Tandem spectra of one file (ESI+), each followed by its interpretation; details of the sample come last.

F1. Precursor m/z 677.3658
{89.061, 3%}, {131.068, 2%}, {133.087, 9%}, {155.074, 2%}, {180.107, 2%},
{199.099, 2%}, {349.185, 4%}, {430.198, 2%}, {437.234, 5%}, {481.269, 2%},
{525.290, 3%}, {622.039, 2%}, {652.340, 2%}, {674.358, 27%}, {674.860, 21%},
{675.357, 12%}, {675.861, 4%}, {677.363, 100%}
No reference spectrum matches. No formula scored well. By mass alone: 133.087 C6H13O3+, 89.061 C4H9O2+. Often a marker: 133.087 (polyethylene glycol unit); isomers are possible. Retention time: 3.9 min.

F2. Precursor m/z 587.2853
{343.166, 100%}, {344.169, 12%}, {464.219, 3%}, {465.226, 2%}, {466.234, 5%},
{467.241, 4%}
Ion C33H39N4O6+, likely [M+H]+ of C33H38N4O6; structure open. Likely class: Tetrapyrroles and derivatives. (p = 0.79). Retention time: 4.2 min.
Ranked candidates for C33H38N4O6 [M+H]+: C=CC1=C(C)C(Cc2[nH]c(C=C3N=C(CC4NC(=O)C(C)=C4C=C)C(C)=C3CCC(=O)O)c(CCC(=O)O)c2C)NC1=O (in silico) 12%; not listed 88%

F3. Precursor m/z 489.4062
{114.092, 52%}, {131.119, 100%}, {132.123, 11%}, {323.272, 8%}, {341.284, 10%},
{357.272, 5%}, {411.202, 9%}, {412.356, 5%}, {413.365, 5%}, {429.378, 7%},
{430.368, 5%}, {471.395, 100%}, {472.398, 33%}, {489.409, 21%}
Ion C30H53N2O3+, likely [M+H]+ of C30H52N2O3; structure open. Likely class: Steroids and steroid derivatives. (p = 0.86). Retention time: 6.1 min.
Ranked candidates for C30H52N2O3 [M+H]+: CC(=O)NCCCCNC(=O)CCC(C)C1CCC2C3CCC4CC(O)CCC4(C)C3CCC12C (in silico) 13%; CC(=O)OC1CCC2(C)C(CCC3C2CCC2(C)C(C(C)CCC(=O)NCCCCN)CCC32)C1 8%; not listed 79%

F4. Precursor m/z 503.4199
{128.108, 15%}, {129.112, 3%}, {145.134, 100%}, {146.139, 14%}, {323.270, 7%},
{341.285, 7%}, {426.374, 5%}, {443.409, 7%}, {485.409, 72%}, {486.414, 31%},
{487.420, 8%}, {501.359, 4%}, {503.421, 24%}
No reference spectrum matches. Formula candidates: C26H55N4O5+, score 0.29. Losses from the precursor: H2O to 485.409. By mass alone: 128.108 C7H14NO+. Retention time: 6.3 min.

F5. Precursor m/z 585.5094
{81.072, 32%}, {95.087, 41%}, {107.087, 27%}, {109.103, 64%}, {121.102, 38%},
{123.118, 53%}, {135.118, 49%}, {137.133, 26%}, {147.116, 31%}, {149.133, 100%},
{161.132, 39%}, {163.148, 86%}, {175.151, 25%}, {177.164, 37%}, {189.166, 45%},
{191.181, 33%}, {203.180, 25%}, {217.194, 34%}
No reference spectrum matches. No formula scored well. By mass alone: 149.133 C11H17+, 137.133 C10H17+, 135.118 C10H15+, 123.118 C9H15+, 121.102 C9H13+, 109.103 C8H13+. Retention time: 6.5 min.

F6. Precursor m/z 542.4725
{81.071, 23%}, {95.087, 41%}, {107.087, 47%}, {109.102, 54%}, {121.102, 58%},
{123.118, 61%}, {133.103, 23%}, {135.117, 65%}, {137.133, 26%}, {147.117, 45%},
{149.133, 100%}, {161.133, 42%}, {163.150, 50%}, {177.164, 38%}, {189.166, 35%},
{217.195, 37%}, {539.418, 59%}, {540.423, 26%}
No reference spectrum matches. Formula candidates: C39H60N+, score 0.28. By mass alone: 161.133 C12H17+, 149.133 C11H17+, 147.117 C11H15+, 135.117 C10H15+, 123.118 C9H15+, 121.102 C9H13+, 109.102 C8H13+, 107.087 C8H11+. Retention time: 6.5 min.

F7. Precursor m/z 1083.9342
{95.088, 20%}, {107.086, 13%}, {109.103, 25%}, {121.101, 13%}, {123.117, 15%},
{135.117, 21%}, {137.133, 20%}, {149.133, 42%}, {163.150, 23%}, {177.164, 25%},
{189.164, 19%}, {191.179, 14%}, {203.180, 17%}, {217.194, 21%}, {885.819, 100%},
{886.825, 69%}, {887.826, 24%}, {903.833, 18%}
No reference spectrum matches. No formula scored well. By mass alone: 163.150 C12H19+, 149.133 C11H17+, 137.133 C10H17+, 135.117 C10H15+, 123.117 C9H15+, 121.101 C9H13+, 107.086 C8H11+. Retention time: 6.5 min.

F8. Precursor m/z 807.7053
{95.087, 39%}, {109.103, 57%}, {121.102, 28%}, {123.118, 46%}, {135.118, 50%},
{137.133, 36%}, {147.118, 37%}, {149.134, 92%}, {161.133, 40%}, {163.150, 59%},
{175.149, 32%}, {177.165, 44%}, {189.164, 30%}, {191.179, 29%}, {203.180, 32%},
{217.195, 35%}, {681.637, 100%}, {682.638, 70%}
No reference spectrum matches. No formula scored well. By mass alone: 163.150 C12H19+, 161.133 C12H17+, 149.134 C11H17+, 147.118 C11H15+, 137.133 C10H17+, 135.118 C10H15+, 121.102 C9H13+. Retention time: 7.5 min.

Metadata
Species: Homo sapiens
Mass spectrometer: impact
Treatment: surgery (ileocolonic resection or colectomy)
Clinical group: Crohn's disease
Material: feces
Project: SEED Grants - IBD Fecal
Repository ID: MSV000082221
